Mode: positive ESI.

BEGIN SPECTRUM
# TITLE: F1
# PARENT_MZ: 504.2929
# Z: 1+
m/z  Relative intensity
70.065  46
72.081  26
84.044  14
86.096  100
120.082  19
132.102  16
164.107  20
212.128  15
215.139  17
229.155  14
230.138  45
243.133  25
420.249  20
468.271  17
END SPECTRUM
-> Mass differences fit 2 H2O to 468.271. Low-mass fragments fit 86.096 C5H12N+, 84.044 C4H6NO+, 72.081 C4H10N+, 70.065 C4H8N+. Commonly read as 86.096 (leucine or isoleucine immonium), 70.065 (proline immonium), though other structures fit. tR 2.2 min.

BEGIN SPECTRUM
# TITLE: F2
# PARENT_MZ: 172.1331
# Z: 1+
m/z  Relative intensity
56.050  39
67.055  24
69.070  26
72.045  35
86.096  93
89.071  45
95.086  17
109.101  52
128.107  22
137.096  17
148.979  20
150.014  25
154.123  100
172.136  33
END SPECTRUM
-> [M+H]+ of C9H17NO2; best candidate, uncertain: gabapentin, NCC1(CC(=O)O)CCCCC1. tR 2.3 min.
Annotated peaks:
  56.050: C3H6N+ loss of C6H12O2
  67.055: C5H7+ loss of C4H11NO2
  69.070: C5H9+ loss of C4H9NO2
  72.045: C3H6NO+ loss of C6H12O
  86.096: C5H12N+ loss of C4H6O2
  95.086: C7H11+ loss of C2H7NO2
  109.101: C8H13+ loss of CH5NO2
  128.107: C7H14NO+ loss of C2H4O
  137.096: C9H13O+ loss of H2O + NH3
  154.123: C9H16NO+ loss of H2O
Possible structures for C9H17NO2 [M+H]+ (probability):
  gabapentin, NCC1(CC(=O)O)CCCCC1 (67%)
  something else (33%)

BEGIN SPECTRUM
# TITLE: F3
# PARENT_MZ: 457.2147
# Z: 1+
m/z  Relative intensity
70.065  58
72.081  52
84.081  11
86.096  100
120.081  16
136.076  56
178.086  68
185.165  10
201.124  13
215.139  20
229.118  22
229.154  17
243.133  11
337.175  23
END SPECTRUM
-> Tentative composition C21H33N2O9+. This scan alone may not settle the call. tR 2.3 min.
Annotated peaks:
  70.065: C4H8N+
  72.081: C4H10N+
  84.081: C5H10N+
  86.096: C5H12N+
  120.081: C8H10N+
  136.076: C8H10NO+
  178.086: C10H12NO2+
  185.165: C10H21N2O+
  201.124: C9H17N2O3+
  215.139: C10H19N2O3+
  229.118: C10H17N2O4+
  229.154: C11H21N2O3+
  243.133: C11H19N2O4+
  337.175: C17H25N2O5+ loss of C4H8O4

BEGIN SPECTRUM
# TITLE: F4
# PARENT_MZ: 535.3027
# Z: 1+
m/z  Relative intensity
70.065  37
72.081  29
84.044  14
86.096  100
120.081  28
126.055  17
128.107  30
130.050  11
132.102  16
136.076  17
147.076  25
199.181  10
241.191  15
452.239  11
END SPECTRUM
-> Low-mass fragments fit 130.050 C5H8NO3+, 120.081 C8H10N+, 86.096 C5H12N+, 84.044 C4H6NO+, 72.081 C4H10N+, 70.065 C4H8N+. Commonly read as 120.081 (phenylalanine immonium), 86.096 (leucine or isoleucine immonium), 70.065 (proline immonium), though other structures fit. tR 2.4 min.

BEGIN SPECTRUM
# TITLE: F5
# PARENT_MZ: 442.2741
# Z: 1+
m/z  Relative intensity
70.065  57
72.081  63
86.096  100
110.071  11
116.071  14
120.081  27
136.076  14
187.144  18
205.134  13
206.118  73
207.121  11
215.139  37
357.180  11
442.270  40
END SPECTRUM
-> Likely formula C25H35N3O4 ([M+H]+, ion C25H36N3O4+). Class: Phenols. tR 2.4 min.
Annotated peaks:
  70.065: C4H8N+
  72.081: C4H10N+
  86.096: C5H12N+
  110.071: C5H8N3+
  116.071: C5H10NO2+
  120.081: C8H10N+
  136.076: C8H10NO+
  187.144: C9H19N2O2+
  205.134: C12H17N2O+
  206.118: C12H16NO2+
  215.139: C10H19N2O3+
  357.180: C20H25N2O4+ loss of C5H11N
  442.270: C25H36N3O4+ precursor
Possible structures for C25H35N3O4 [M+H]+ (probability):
  NCCCCN(CCCNC(=O)CCc1ccc(O)cc1)C(=O)CCc1ccc(O)cc1 (in silico) (9%)
  O=C(CCc1ccc(O)cc1)NCCCCNCCCNC(=O)CCc1ccc(O)cc1 (in silico) (5%)
  something else (86%)

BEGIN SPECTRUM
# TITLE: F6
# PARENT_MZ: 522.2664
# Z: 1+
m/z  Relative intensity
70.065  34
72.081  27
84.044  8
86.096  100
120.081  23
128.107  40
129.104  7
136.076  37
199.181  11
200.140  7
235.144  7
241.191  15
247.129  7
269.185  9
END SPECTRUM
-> Low-mass fragments fit 129.104 C6H13N2O+, 120.081 C8H10N+, 86.096 C5H12N+, 84.044 C4H6NO+, 72.081 C4H10N+, 70.065 C4H8N+. Commonly read as 120.081 (phenylalanine immonium), 86.096 (leucine or isoleucine immonium), 70.065 (proline immonium), though other structures fit. tR 2.4 min.

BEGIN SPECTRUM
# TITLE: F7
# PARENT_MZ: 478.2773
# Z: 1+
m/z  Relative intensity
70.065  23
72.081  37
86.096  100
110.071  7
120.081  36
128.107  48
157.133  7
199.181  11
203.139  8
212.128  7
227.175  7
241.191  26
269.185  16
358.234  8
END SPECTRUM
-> Likely formula C21H39N3O9 ([M+H]+, ion C21H40N3O9+). This scan alone may not settle the call. tR 2.5 min.
Annotated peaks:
  70.065: C4H8N+
  72.081: C4H10N+
  86.096: C5H12N+
  110.071: C5H8N3+
  120.081: C8H10N+
  128.107: C7H14NO+
  157.133: C8H17N2O+
  199.181: C11H23N2O+
  203.139: C9H19N2O3+
  212.128: C11H18NO3+
  227.175: C12H23N2O2+
  241.191: C13H25N2O2+
  269.185: C14H25N2O3+
  358.234: C17H32N3O5+ loss of C4H8O4

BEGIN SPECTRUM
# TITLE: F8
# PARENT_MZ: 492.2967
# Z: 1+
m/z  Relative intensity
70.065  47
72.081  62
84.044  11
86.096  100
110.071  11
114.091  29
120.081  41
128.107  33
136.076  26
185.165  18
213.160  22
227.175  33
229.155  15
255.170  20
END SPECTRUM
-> Low-mass fragments fit 120.081 C8H10N+, 86.096 C5H12N+, 84.044 C4H6NO+, 72.081 C4H10N+, 70.065 C4H8N+. Commonly read as 120.081 (phenylalanine immonium), 86.096 (leucine or isoleucine immonium), 70.065 (proline immonium), though other structures fit. tR 2.5 min.

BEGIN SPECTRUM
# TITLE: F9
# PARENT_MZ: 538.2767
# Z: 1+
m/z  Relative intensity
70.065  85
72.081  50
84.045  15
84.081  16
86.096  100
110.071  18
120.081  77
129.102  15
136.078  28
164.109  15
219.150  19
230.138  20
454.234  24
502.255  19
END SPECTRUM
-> Mass differences fit 2 H2O to 502.255. Low-mass fragments fit 120.081 C8H10N+, 86.096 C5H12N+, 84.081 C5H10N+, 84.045 C4H6NO+, 72.081 C4H10N+, 70.065 C4H8N+. Commonly read as 120.081 (phenylalanine immonium), 86.096 (leucine or isoleucine immonium), 84.081 (lysine or pipecolate immonium), though other structures fit. tR 2.6 min.

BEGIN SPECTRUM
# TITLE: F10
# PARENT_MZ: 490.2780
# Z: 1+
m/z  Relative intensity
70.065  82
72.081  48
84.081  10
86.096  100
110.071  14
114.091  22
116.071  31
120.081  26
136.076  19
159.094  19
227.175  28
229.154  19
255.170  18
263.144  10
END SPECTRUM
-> Likely formula C22H39N3O9 ([M+H]+, ion C22H40N3O9+). This scan alone may not settle the call. tR 2.6 min.
Annotated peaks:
  70.065: C4H8N+
  72.081: C4H10N+
  84.081: C5H10N+
  86.096: C5H12N+
  110.071: C5H8N3+
  114.091: C6H12NO+
  116.071: C5H10NO2+
  120.081: C8H10N+
  136.076: C8H10NO+
  227.175: C12H23N2O2+
  229.154: C11H21N2O3+
  255.170: C13H23N2O3+
  263.144: C19H19O+

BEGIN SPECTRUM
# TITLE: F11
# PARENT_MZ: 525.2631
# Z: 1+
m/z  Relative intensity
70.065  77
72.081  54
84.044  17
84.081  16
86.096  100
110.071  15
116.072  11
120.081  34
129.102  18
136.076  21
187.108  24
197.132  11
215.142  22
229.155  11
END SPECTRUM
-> Low-mass fragments fit 120.081 C8H10N+, 116.072 C5H10NO2+, 86.096 C5H12N+, 84.081 C5H10N+, 84.044 C4H6NO+, 72.081 C4H10N+, 70.065 C4H8N+. Commonly read as 120.081 (phenylalanine immonium), 86.096 (leucine or isoleucine immonium), 84.081 (lysine or pipecolate immonium), though other structures fit. Formula candidates: C26H41N2O7S+ 0.10. tR 2.6 min.

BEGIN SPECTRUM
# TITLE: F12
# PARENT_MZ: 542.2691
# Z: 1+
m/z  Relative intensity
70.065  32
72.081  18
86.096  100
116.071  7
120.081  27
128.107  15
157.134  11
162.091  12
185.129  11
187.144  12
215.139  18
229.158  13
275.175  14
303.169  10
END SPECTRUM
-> Low-mass fragments fit 120.081 C8H10N+, 116.071 C5H10NO2+, 86.096 C5H12N+, 72.081 C4H10N+, 70.065 C4H8N+. Commonly read as 120.081 (phenylalanine immonium), 86.096 (leucine or isoleucine immonium), 70.065 (proline immonium), though other structures fit. tR 2.7 min.

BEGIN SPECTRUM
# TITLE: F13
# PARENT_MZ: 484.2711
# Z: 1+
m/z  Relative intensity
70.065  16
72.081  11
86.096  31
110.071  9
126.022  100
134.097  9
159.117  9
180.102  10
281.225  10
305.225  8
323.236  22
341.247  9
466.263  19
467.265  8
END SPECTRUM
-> Likely formula C25H41NO6S ([M+H]+, ion C25H42NO6S+). tR 2.9 min.
Annotated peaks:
  70.065: C4H8N+
  72.081: C4H10N+
  86.096: C5H12N+
  126.022: C2H8NO3S+
  134.097: C9H12N+
  159.117: C12H15+
  180.102: C10H14NO2+
  281.225: C21H29+
  305.225: C23H29+ loss of C2H13NO6S
  323.236: C23H31O+ loss of C2H11NO5S
  341.247: C23H33O2+ loss of C2H9NO4S
  466.263: C25H40NO5S+ loss of H2O

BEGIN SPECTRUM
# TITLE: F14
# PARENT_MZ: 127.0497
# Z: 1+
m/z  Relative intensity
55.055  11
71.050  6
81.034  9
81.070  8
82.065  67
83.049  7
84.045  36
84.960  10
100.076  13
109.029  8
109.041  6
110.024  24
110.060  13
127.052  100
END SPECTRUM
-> Mass differences fit NH3 to 110.024, HNCO to 84.045. Low-mass fragments fit 110.024 C5H4NO2+, 84.045 C4H6NO+, 71.050 C4H7O+, 55.055 C4H7+. Commonly read as 84.045 (glutamate or glutamine fragment), though other structures fit. tR 3.0 min.

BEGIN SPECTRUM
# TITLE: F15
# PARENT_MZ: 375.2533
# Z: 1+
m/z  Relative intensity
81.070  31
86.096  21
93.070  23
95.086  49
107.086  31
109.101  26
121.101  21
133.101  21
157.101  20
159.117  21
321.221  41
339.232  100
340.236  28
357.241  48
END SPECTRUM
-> Mass differences fit H2O to 357.241, 2 H2O to 339.232, 3 H2O to 321.221. Low-mass fragments fit 159.117 C12H15+, 157.101 C12H13+, 133.101 C10H13+, 121.101 C9H13+, 109.101 C8H13+, 107.086 C8H11+, 95.086 C7H11+, 93.070 C7H9+, 86.096 C5H12N+, 81.070 C6H9+. Commonly read as 86.096 (leucine or isoleucine immonium), though other structures fit. tR 3.3 min.

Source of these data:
Sample origin: Mus musculus
MS platform: Q-Exactive
Preparation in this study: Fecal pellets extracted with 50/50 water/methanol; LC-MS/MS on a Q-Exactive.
Dose: 8 weeks
Setting: On counter
Material: feces
Latitude and longitude as deposited: 32.84 N, 117.26 W
Cage: 3
Time: collection 15
Extract: 50/50 water/methanol
Medium: high-fat diet
Genotype: LDLR knockout
Treatment: room air control
Data set: Mouse Fecal Metabolites
Keywords: Mouse, Fecal, Feces
